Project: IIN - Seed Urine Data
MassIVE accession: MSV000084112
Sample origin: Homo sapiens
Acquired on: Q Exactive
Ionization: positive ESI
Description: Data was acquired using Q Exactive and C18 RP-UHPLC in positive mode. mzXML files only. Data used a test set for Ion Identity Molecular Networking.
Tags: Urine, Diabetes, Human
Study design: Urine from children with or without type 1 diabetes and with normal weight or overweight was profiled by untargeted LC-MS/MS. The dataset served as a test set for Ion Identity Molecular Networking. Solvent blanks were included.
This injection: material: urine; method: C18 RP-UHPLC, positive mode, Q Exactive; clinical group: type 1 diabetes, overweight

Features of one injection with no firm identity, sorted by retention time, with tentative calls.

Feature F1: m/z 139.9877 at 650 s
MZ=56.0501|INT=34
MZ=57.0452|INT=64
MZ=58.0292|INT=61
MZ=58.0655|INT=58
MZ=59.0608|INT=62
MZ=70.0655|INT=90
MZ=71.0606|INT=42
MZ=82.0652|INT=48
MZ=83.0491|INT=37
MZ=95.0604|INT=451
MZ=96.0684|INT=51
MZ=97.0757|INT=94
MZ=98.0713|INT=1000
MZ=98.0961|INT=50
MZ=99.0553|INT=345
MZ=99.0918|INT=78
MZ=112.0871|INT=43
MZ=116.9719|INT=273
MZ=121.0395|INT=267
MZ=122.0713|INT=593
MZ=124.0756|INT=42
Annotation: Unassigned.

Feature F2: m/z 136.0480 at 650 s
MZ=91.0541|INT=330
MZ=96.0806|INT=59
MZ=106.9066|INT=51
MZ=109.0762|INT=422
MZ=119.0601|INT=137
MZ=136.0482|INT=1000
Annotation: Ion formula C4H7N3NaO+; adduct and structure open. Another ion of the same compound would help confirm this.

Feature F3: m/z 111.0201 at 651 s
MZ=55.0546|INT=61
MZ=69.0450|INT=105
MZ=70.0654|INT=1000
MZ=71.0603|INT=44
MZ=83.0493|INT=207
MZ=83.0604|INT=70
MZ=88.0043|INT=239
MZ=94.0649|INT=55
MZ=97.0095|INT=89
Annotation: No annotation.
